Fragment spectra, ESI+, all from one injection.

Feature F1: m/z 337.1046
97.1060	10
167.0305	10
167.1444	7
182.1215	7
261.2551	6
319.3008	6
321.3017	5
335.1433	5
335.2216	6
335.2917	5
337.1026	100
Best ion formula, uncertain: C18H18NaO5+. This scan alone may not settle the call. It comes off at 482 s.

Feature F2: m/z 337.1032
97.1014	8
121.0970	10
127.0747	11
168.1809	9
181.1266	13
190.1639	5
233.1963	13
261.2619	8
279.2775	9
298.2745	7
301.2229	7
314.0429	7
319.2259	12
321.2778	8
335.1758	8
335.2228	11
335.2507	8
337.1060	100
Best ion formula, uncertain: C18H18NaO5+. This scan alone may not settle the call. It comes off at 484 s.

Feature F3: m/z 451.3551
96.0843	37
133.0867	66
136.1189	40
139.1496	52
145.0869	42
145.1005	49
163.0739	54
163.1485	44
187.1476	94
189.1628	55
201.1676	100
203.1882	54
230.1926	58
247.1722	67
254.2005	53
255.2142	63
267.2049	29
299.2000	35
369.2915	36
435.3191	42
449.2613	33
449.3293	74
Composition C31H47O2+; not identified further. This scan alone may not settle the call. Some main peaks are unassigned, so the spectrum may be mixed. It comes off at 486 s.

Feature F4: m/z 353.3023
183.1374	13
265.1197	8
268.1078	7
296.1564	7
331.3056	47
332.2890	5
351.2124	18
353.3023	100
Best ion formula, uncertain: C22H41O3+. This scan alone may not settle the call. It comes off at 487 s.

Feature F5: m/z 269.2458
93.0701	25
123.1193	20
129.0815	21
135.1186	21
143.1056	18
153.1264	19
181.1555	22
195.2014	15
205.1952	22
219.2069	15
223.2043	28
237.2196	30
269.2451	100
Tentatively the lipid FA 16:1 methyl ester (C17H32O2, [M+H]+). Confidence 0.53. It comes off at 489 s.
Peak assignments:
- 93.0701 C7H9+
- 143.1056 C8H15O2+
- 153.1264 C10H17O+
- 205.1952 C15H25+
- 223.2043 C15H27O+
- 237.2196 C16H29O+
- 269.2451 C17H33O2+ (precursor)

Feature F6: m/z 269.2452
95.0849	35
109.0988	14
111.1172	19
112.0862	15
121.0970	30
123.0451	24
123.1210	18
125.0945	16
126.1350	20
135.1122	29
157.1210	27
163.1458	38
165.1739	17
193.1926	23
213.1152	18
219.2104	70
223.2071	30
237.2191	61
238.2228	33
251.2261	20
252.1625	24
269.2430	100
Losses from the precursor: CH4O to 237.2191. It comes off at 490 s.

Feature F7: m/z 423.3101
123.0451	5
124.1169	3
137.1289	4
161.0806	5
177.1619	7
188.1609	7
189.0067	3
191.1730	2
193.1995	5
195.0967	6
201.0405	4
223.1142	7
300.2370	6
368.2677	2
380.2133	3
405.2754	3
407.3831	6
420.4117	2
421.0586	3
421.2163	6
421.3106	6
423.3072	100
Best ion formula, uncertain: C23H44NaO5+. Another ion of the same compound would help confirm this. It comes off at 492 s.

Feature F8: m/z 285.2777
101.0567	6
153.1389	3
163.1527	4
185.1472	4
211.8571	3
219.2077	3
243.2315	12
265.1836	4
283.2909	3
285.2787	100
Best ion formula, uncertain: C18H37O2+. It comes off at 495 s.

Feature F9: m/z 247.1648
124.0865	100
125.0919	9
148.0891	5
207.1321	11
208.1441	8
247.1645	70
Best ion formula, uncertain: C12H19N6+. This scan alone may not settle the call. Confidence 0.88. It comes off at 496 s.
Peak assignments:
- 124.0865 C6H10N3+
- 247.1645 C12H19N6+ (precursor)

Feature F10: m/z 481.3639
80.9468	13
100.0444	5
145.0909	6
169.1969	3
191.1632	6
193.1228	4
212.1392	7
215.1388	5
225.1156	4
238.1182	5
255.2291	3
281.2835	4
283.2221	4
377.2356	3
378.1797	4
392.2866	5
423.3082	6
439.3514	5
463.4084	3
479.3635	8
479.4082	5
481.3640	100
Composition C30H50NaO3+; not identified further. Another ion of the same compound would help confirm this. It comes off at 496 s.

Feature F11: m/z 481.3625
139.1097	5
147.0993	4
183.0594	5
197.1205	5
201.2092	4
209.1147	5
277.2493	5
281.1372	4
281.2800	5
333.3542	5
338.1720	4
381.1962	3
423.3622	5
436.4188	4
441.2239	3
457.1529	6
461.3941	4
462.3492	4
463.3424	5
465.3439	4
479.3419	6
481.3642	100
Best ion formula, uncertain: C30H50NaO3+. Another ion of the same compound would help confirm this. It comes off at 497 s.

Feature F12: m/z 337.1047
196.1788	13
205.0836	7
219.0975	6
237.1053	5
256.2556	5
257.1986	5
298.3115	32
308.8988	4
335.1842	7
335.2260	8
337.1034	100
Best ion formula, uncertain: C18H18NaO5+. This scan alone may not settle the call. It comes off at 498 s.

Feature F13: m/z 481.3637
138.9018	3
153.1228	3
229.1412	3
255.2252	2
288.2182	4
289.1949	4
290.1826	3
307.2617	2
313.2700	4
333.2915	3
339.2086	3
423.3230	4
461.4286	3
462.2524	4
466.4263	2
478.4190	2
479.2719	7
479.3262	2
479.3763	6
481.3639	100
Composition C30H50NaO3+; not identified further. Another ion of the same compound would help confirm this. It comes off at 498 s.

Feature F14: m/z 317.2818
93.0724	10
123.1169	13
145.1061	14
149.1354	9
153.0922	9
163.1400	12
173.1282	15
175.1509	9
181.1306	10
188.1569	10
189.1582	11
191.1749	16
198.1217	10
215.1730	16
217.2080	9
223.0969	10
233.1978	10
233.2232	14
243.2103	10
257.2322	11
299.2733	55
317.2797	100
Losses from the precursor: H2O to 299.2733. Fragments with one fitting formula: 123.1169 C9H15+. Candidate ion formulas, none certain: C22H37O+ 0.35. It comes off at 500 s.

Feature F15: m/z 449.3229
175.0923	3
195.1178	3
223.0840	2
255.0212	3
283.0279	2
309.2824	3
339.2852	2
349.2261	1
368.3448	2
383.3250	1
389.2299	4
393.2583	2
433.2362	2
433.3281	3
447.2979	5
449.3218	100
Best ion formula, uncertain: C25H46NaO5+. Another ion of the same compound would help confirm this. It comes off at 500 s.

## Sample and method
Species: Homo sapiens
Acquired on: maXis
Study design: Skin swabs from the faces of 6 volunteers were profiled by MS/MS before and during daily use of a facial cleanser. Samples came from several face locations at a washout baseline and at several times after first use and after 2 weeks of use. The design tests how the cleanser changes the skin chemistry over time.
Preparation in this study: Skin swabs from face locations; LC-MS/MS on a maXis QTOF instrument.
Sample metadata: treatment: Colgate facial cleanser; material: facial skin swab; time: day 14, 88 hours after use
Title: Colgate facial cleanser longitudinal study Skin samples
